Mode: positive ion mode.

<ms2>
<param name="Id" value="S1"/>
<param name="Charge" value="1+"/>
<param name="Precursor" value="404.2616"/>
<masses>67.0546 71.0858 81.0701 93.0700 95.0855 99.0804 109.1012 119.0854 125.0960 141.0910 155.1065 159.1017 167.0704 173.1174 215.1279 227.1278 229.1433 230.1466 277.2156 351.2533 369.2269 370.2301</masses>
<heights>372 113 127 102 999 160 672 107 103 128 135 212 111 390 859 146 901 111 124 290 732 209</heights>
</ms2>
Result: Ion C20H38NO7+, likely [M+NH4]+ of C20H34O7; structure open. It comes off at 4.4 min.
Peak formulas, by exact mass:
369.2269 C20H33O6+ (H2O + NH3 lost)
277.2156 C18H29O2+
229.1433 C12H21O4+
227.1278 C12H19O4+
215.1279 C11H19O4+
173.1174 C9H17O3+
167.0704 C9H11O3+
159.1017 C8H15O3+
155.1065 C9H15O2+
141.0910 C8H13O2+
125.0960 C8H13O+
119.0854 C9H11+
109.1012 C8H13+
99.0804 C6H11O+
95.0855 C7H11+
93.0700 C7H9+
81.0701 C6H9+
71.0858 C5H11+
67.0546 C5H7+

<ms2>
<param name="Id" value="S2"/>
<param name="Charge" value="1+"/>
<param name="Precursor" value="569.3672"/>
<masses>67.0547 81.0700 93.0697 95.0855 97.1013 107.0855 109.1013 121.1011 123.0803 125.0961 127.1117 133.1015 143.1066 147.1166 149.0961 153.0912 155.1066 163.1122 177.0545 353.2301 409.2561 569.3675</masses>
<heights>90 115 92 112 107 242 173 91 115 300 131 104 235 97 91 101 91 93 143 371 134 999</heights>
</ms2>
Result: Tentative formulas, best first: C31H53O9+ (100% of fragment height). Assuming C31H53O9+: assigned ions: 409.2561 C23H37O6+, 353.2301 C20H33O5+, 177.0545 C10H9O3+, 163.1122 C11H15O+, 155.1066 C9H15O2+, 153.0912 C9H13O2+, 149.0961 C10H13O+, 147.1166 C11H15+, 143.1066 C8H15O2+, 133.1015 C10H13+, 127.1117 C8H15O+, 125.0961 C8H13O+, 123.0803 C8H11O+, 121.1011 C9H13+, 109.1013 C8H13+, 107.0855 C8H11+, 97.1013 C7H13+, 95.0855 C7H11+, 93.0697 C7H9+, 81.0700 C6H9+, 67.0547 C5H7+. It comes off at 4.4 min.

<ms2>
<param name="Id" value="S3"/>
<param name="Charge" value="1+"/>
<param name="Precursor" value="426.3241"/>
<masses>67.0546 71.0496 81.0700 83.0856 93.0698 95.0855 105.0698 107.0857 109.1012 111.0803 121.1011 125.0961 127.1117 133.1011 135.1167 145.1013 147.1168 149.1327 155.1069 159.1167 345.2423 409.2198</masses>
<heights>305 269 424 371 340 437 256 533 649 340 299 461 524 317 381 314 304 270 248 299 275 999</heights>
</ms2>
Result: Low-mass fragments fit 159.1167 C12H15+, 155.1069 C9H15O2+, 149.1327 C11H17+, 147.1168 C11H15+, 145.1013 C11H13+, 135.1167 C10H15+, 133.1011 C10H13+, 121.1011 C9H13+, 109.1012 C8H13+, 107.0857 C8H11+, 105.0698 C8H9+, 95.0855 C7H11+, 93.0698 C7H9+, 83.0856 C6H11+, 81.0700 C6H9+, 71.0496 C4H7O+, 67.0546 C5H7+. It comes off at 4.4 min.

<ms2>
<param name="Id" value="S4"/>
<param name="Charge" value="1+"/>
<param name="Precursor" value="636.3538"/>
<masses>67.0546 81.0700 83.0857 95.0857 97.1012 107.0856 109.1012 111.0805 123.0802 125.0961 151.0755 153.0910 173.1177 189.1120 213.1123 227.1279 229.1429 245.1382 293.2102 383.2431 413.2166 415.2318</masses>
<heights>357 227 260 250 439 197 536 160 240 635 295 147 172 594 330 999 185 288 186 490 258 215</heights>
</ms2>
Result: Tentative formulas, best first: C37H50NO8+ (100% of fragment height). Low-mass fragments fit 173.1177 C9H17O3+, 109.1012 C8H13+, 107.0856 C8H11+, 97.1012 C7H13+, 95.0857 C7H11+, 83.0857 C6H11+, 81.0700 C6H9+, 67.0546 C5H7+. It comes off at 4.4 min.

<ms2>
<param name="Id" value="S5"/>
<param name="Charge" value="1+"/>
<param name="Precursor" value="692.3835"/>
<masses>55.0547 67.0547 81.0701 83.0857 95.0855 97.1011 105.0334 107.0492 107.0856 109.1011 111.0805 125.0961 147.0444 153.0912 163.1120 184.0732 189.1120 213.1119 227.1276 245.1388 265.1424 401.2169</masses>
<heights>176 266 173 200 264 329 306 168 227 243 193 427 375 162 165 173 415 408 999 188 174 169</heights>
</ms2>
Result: Tentative formulas, best first: C33H58NO14+ (100% of fragment height). Low-mass fragments fit 163.1120 C11H15O+, 109.1011 C8H13+, 107.0856 C8H11+, 97.1011 C7H13+, 95.0855 C7H11+, 83.0857 C6H11+, 81.0701 C6H9+, 67.0547 C5H7+, 55.0547 C4H7+. It comes off at 4.4 min.

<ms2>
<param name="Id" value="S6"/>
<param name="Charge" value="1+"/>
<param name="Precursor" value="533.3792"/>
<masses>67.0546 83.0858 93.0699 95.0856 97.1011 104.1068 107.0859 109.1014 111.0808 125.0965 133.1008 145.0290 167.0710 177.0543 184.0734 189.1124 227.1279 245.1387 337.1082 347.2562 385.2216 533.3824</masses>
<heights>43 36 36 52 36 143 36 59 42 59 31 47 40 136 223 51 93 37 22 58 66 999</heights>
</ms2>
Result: Low-mass fragments fit 167.0710 C9H11O3+, 133.1008 C10H13+, 125.0965 C8H13O+, 111.0808 C7H11O+, 109.1014 C8H13+, 107.0859 C8H11+, 104.1068 C5H14NO+, 97.1011 C7H13+, 95.0856 C7H11+, 93.0699 C7H9+, 83.0858 C6H11+, 67.0546 C5H7+. Often a marker: 104.1068 (choline); isomers are possible. It comes off at 4.4 min.

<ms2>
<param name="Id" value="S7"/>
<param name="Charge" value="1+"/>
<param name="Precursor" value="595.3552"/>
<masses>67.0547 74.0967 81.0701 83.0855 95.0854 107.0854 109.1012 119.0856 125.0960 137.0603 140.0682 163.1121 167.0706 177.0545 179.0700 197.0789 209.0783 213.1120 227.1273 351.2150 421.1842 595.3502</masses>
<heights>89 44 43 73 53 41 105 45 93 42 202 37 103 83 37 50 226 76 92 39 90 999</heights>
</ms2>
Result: Low-mass fragments fit 163.1121 C11H15O+, 119.0856 C9H11+, 109.1012 C8H13+, 107.0854 C8H11+, 95.0854 C7H11+, 83.0855 C6H11+, 81.0701 C6H9+, 74.0967 C4H12N+, 67.0547 C5H7+. It comes off at 4.4 min.

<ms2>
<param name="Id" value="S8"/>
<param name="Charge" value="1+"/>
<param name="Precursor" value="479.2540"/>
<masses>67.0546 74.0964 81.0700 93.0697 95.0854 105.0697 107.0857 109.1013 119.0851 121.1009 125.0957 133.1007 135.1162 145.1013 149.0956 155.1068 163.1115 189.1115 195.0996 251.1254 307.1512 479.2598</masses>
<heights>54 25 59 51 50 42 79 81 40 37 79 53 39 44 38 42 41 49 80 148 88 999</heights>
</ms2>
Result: Low-mass fragments fit 155.1068 C9H15O2+, 145.1013 C11H13+, 135.1162 C10H15+, 133.1007 C10H13+, 121.1009 C9H13+, 119.0851 C9H11+, 109.1013 C8H13+, 107.0857 C8H11+, 105.0697 C8H9+, 95.0854 C7H11+, 93.0697 C7H9+, 81.0700 C6H9+, 74.0964 C4H12N+, 67.0546 C5H7+. It comes off at 4.4 min.

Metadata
Source: Mus musculus
MS platform: Q Exactive
Preparation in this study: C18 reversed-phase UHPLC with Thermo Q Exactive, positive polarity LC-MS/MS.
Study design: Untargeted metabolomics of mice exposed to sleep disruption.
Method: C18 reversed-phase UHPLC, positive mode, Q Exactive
Strain: C57BL/6N
Treatment: sleep disruption (group not specified)
Project: ONR MouseStudy
